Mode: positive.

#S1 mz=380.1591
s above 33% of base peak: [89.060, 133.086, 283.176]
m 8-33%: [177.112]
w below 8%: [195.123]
Peaks explained: 283.176 C12H27O7+, 89.060 C4H9O2+. [M+NH4]+ of C12H26O10S; best candidate, uncertain: O=S(=O)(O)OCCOCCOCCOCCOCCOCCO. Class: Organic sulfuric acids and derivatives. (p = 0.63). RT = 145 s.
Structure candidates for C12H26O10S [M+NH4]+, most likely first: 0.63 O=S(=O)(O)OCCOCCOCCOCCOCCOCCO | 0.37 something else

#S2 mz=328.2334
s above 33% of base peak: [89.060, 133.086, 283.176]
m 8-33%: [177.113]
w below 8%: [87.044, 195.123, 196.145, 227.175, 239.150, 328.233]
Mass differences fit C2H7N to 283.176. [M+NH4]+ of C14H30O7; best candidate, uncertain: CCOCCOCCOCCOCCOCCOCCO. Class: Organooxygen compounds. (p = 0.63). RT = 146 s.
Structure candidates for C14H30O7 [M+NH4]+, most likely first: 0.63 CCOCCOCCOCCOCCOCCOCCO | 0.37 something else

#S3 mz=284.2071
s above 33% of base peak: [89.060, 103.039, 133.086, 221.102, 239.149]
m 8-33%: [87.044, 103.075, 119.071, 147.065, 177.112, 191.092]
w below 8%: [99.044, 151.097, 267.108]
Mass differences fit C2H7N to 239.149. Ion C12H30NO6+, likely [M+NH4]+ of C12H26O6; structure open. (p = 0.90). RT = 146 s

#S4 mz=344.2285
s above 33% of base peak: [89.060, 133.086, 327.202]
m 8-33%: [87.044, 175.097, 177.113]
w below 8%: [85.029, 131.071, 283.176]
Mass differences fit NH3 to 327.202. [M+NH4]+ of C14H30O8; best candidate, uncertain: heptaethylene glycol, OCCOCCOCCOCCOCCOCCOCCO. Class: Organooxygen compounds. (p = 0.55). RT = 148 s.
Structure candidates for C14H30O8 [M+NH4]+, most likely first: 0.55 heptaethylene glycol, OCCOCCOCCOCCOCCOCCOCCO | 0.45 something else

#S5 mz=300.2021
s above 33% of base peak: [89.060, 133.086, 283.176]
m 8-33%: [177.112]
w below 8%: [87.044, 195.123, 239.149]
Mass differences fit NH3 to 283.176. Fragment formulas: 283.176 C12H27O7+, 239.149 C10H23O6+, 89.060 C4H9O2+. Likely Hexaethylene glycol, OCCOCCOCCOCCOCCOCCO (C12H26O7, [M+NH4]+). Class: Organooxygen compounds. (p = 0.77). RT = 149 s.
Structure candidates for C12H26O7 [M+NH4]+, most likely first: 0.77 Hexaethylene glycol, OCCOCCOCCOCCOCCOCCO | 0.23 something else

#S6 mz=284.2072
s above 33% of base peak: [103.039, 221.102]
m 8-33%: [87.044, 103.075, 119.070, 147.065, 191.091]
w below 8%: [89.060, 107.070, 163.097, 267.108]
Best ion formula, uncertain: C12H30NO6+. (p = 0.59). RT = 153 s

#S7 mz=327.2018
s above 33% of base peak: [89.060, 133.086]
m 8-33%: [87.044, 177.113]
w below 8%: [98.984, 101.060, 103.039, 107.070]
Tentatively heptaethylene glycol, OCCOCCOCCOCCOCCOCCOCCO or a related isomer (C14H30O8, [M+H]+). (p = 0.68). RT = 154 s.
Structure candidates for C14H30O8 [M+H]+, most likely first: 0.13 heptaethylene glycol, OCCOCCOCCOCCOCCOCCOCCO | 0.87 something else

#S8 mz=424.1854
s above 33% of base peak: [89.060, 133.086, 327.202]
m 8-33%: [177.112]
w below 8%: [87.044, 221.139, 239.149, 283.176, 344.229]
[M+NH4]+ of C14H30O11S; best candidate, uncertain: O=S(=O)(O)OCCOCCOCCOCCOCCOCCOCCO. Class: Organic sulfuric acids and derivatives. (p = 0.69). RT = 155 s.
Structure candidates for C14H30O11S [M+NH4]+, most likely first: 0.69 O=S(=O)(O)OCCOCCOCCOCCOCCOCCOCCO | 0.31 something else

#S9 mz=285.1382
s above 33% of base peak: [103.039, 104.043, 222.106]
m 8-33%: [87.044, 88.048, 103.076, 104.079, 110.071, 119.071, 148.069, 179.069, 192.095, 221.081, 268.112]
Mass differences fit NH3 to 268.112. By mass alone: 110.071 C5H8N3+, 103.076 C5H11O2+, 87.044 C4H7O2+. Formula: undetermined. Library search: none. RT = 158 s

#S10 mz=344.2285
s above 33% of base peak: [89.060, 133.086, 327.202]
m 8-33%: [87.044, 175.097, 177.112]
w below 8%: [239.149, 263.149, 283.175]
Mass differences fit NH3 to 327.202. Main product ions: 327.202 C14H31O8+, 89.060 C4H9O2+. [M+NH4]+ of C14H30O8; best candidate, uncertain: heptaethylene glycol, OCCOCCOCCOCCOCCOCCOCCO. Class: Organooxygen compounds. (p = 0.56). RT = 161 s.
Structure candidates for C14H30O8 [M+NH4]+, most likely first: 0.56 heptaethylene glycol, OCCOCCOCCOCCOCCOCCOCCO | 0.44 something else

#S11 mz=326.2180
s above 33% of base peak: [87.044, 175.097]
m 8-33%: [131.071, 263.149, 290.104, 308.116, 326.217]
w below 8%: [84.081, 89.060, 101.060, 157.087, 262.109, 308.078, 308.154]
Ion C14H32NO7+, likely [M+NH4]+ of C14H28O7; structure open. (p = 0.80). RT = 163 s.
Structure candidates for C14H28O7 [M+NH4]+, most likely first: 0.10 CCOCCOCCOCCOCCOCCOC(C)=O | 0.06 C=COCCOCCOCCOCCOCCOCCO | 0.84 something else

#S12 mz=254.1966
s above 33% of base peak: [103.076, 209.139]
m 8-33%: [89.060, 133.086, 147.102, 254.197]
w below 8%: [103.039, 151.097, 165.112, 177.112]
Mass differences fit C2H7N to 209.139. Ion C11H28NO5+, likely [M+NH4]+ of C11H24O5; structure open. Class: Organooxygen compounds. (p = 0.78). RT = 164 s.
Structure candidates for C11H24O5 [M+NH4]+, most likely first: 0.21 1-[2-[2-(2-ethoxyethoxy)ethoxy]ethoxy]-2-methoxyethane, CCOCCOCCOCCOCCOC | 0.79 something else

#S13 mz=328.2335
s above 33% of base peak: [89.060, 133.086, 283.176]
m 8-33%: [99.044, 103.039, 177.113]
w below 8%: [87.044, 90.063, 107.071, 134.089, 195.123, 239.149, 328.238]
Mass differences fit C2H7N to 283.176. Main product ions: 283.176 C12H27O7+, 89.060 C4H9O2+. [M+NH4]+ of C14H30O7; best candidate, uncertain: CCOCCOCCOCCOCCOCCOCCO. Class: Organooxygen compounds. (p = 0.62). RT = 165 s.
Structure candidates for C14H30O7 [M+NH4]+, most likely first: 0.62 CCOCCOCCOCCOCCOCCOCCO | 0.38 something else

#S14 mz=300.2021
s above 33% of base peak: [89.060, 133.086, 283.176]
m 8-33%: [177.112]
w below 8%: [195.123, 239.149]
Mass differences fit NH3 to 283.176. Peaks explained: 283.176 C12H27O7+, 89.060 C4H9O2+. Likely Hexaethylene glycol, OCCOCCOCCOCCOCCOCCO (C12H26O7, [M+NH4]+). Class: Organooxygen compounds. (p = 0.77). RT = 166 s.
Structure candidates for C12H26O7 [M+NH4]+, most likely first: 0.77 Hexaethylene glycol, OCCOCCOCCOCCOCCOCCO | 0.23 something else

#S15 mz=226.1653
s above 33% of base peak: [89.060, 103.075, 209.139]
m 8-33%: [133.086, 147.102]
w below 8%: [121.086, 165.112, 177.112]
Mass differences fit NH3 to 209.139. Likely COCCOCCOCCOCCO (C9H20O5, [M+NH4]+). Class: Organooxygen compounds. (p = 0.81). RT = 166 s.
Structure candidates for C9H20O5 [M+NH4]+, most likely first: 0.81 COCCOCCOCCOCCO | 0.19 something else

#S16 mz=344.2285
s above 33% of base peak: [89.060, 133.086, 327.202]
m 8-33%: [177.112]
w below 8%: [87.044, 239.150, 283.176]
Mass differences fit NH3 to 327.202. [M+NH4]+ of C14H30O8; best candidate, uncertain: heptaethylene glycol, OCCOCCOCCOCCOCCOCCOCCO. Class: Organooxygen compounds. (p = 0.56). RT = 166 s.
Structure candidates for C14H30O8 [M+NH4]+, most likely first: 0.56 heptaethylene glycol, OCCOCCOCCOCCOCCOCCOCCO | 0.44 something else

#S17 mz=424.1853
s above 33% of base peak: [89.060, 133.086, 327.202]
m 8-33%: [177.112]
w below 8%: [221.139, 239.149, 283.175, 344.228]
[M+NH4]+ of C14H30O11S; best candidate, uncertain: O=S(=O)(O)OCCOCCOCCOCCOCCOCCOCCO. Class: Organic sulfuric acids and derivatives. (p = 0.69). RT = 168 s.
Structure candidates for C14H30O11S [M+NH4]+, most likely first: 0.69 O=S(=O)(O)OCCOCCOCCOCCOCCOCCOCCO | 0.31 something else

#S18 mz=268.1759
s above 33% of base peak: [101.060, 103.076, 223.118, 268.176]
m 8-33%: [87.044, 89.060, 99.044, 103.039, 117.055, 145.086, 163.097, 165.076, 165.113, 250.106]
Mass differences fit C2H7N to 223.118. Ion C11H26NO6+, likely [M+NH4]+ of C11H22O6; structure open. (p = 0.80). RT = 170 s

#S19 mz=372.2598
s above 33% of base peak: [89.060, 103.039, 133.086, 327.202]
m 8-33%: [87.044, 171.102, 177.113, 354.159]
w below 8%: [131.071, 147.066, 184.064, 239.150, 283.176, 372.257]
Mass differences fit C2H7N to 327.202. Fragment formulas: 327.202 C14H31O8+, 103.039 C4H7O3+, 89.060 C4H9O2+. Best ion formula, uncertain: C16H38NO8+. (p = 0.59). RT = 170 s

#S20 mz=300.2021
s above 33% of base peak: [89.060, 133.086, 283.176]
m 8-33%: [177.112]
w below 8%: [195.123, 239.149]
Mass differences fit NH3 to 283.176. Likely Hexaethylene glycol, OCCOCCOCCOCCOCCOCCO (C12H26O7, [M+NH4]+). Class: Organooxygen compounds. (p = 0.77). RT = 172 s.
Structure candidates for C12H26O7 [M+NH4]+, most likely first: 0.77 Hexaethylene glycol, OCCOCCOCCOCCOCCOCCO | 0.23 something else

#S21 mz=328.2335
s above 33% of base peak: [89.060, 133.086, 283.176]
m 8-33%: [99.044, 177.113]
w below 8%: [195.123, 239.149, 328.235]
Mass differences fit C2H7N to 283.176. Fragment formulas: 283.176 C12H27O7+, 177.113 C8H17O4+, 89.060 C4H9O2+. [M+NH4]+ of C14H30O7; best candidate, uncertain: CCOCCOCCOCCOCCOCCOCCO. Class: Organooxygen compounds. (p = 0.63). RT = 172 s.
Structure candidates for C14H30O7 [M+NH4]+, most likely first: 0.63 CCOCCOCCOCCOCCOCCOCCO | 0.37 something else

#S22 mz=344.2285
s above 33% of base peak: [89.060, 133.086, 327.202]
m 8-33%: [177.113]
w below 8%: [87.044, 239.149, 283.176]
Mass differences fit NH3 to 327.202. [M+NH4]+ of C14H30O8; best candidate, uncertain: heptaethylene glycol, OCCOCCOCCOCCOCCOCCOCCO. Class: Organooxygen compounds. (p = 0.56). RT = 172 s.
Structure candidates for C14H30O8 [M+NH4]+, most likely first: 0.56 heptaethylene glycol, OCCOCCOCCOCCOCCOCCOCCO | 0.44 something else

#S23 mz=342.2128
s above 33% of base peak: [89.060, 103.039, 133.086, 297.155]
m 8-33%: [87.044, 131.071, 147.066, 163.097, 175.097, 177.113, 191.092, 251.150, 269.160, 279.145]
Mass differences fit C2H7N to 297.155, C3H9NO2 to 251.150. Tentatively CCOC(=O)COCCOCCOCCOCCOCCO or a related isomer (C14H28O8, [M+NH4]+). (p = 0.51). RT = 173 s.
Structure candidates for C14H28O8 [M+NH4]+, most likely first: 0.42 CCOC(=O)COCCOCCOCCOCCOCCO | 0.58 something else

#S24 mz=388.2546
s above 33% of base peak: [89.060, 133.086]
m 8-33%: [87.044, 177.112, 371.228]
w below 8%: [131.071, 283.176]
Mass differences fit NH3 to 371.228. [M+NH4]+ of C16H34O9; best candidate, uncertain: Octaethylene glycol, OCCOCCOCCOCCOCCOCCOCCOCCO. Class: Organooxygen compounds. (p = 0.59). RT = 175 s.
Structure candidates for C16H34O9 [M+NH4]+, most likely first: 0.59 Octaethylene glycol, OCCOCCOCCOCCOCCOCCOCCOCCO | 0.41 something else

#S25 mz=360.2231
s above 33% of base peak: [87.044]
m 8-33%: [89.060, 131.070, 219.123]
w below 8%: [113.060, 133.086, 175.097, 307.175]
Best ion formula, uncertain: C14H34NO9+. This ion alone may not settle the call. (p = 0.88). RT = 178 s

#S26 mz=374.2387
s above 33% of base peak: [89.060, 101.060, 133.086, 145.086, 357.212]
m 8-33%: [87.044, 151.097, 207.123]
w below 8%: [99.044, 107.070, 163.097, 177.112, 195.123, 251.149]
Mass differences fit NH3 to 357.212. Tentatively 1,3-bis[2-[2-(2-hydroxyethoxy)ethoxy]ethoxy]propan-2-ol, OCCOCCOCCOCC(O)COCCOCCOCCO or a related isomer (C15H32O9, [M+NH4]+). Class: Glycerolipids. (p = 0.50). RT = 179 s.
Structure candidates for C15H32O9 [M+NH4]+, most likely first: 0.32 1,3-bis[2-[2-(2-hydroxyethoxy)ethoxy]ethoxy]propan-2-ol, OCCOCCOCCOCC(O)COCCOCCOCCO | 0.07 OCCOCCOCC(COCCOCCO)OCCOCCO | 0.04 OCCOCCOCCOCCOCCOCCOCC(O)CO | 0.57 something else

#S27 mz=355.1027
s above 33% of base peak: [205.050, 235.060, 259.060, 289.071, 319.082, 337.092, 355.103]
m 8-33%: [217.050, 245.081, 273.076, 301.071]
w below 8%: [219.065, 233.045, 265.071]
Mass differences fit H2O to 337.092, 2 H2O to 319.082, 3 H2O to 301.071. Assigned ions: 337.092 C16H17O8+, 319.082 C16H15O7+, 289.071 C15H13O6+, 259.060 C14H11O5+, 235.060 C12H11O5+, 205.050 C11H9O4+. Tentatively Biflorin, Cc1cc(=O)c2c(O)c(C3OC(CO)C(O)C(O)C3O)c(O)cc2o1 or a related isomer (C16H18O9, [M+H]+). (p = 0.52). RT = 181 s.
Structure candidates for C16H18O9 [M+H]+, most likely first: 0.37 Biflorin, Cc1cc(=O)c2c(O)c(C3OC(CO)C(O)C(O)C3O)c(O)cc2o1 | 0.21 Isobiflorin, Cc1cc(=O)c2c(O)cc(O)c(C3OC(CO)C(O)C(O)C3O)c2o1 | 0.42 something else

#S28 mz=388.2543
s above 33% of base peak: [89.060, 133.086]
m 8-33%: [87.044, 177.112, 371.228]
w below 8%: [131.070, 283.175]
Mass differences fit NH3 to 371.228. [M+NH4]+ of C16H34O9; best candidate, uncertain: Octaethylene glycol, OCCOCCOCCOCCOCCOCCOCCOCCO. Class: Organooxygen compounds. (p = 0.59). RT = 181 s.
Structure candidates for C16H34O9 [M+NH4]+, most likely first: 0.59 Octaethylene glycol, OCCOCCOCCOCCOCCOCCOCCOCCO | 0.41 something else

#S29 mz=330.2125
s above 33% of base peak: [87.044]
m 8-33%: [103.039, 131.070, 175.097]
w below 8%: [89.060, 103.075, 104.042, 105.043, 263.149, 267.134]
Best ion formula, uncertain: C13H32NO8+. This ion alone may not settle the call. (p = 0.86). RT = 183 s

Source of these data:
Source given for the study: environmental samples
Acquired on: Q Exactive
Study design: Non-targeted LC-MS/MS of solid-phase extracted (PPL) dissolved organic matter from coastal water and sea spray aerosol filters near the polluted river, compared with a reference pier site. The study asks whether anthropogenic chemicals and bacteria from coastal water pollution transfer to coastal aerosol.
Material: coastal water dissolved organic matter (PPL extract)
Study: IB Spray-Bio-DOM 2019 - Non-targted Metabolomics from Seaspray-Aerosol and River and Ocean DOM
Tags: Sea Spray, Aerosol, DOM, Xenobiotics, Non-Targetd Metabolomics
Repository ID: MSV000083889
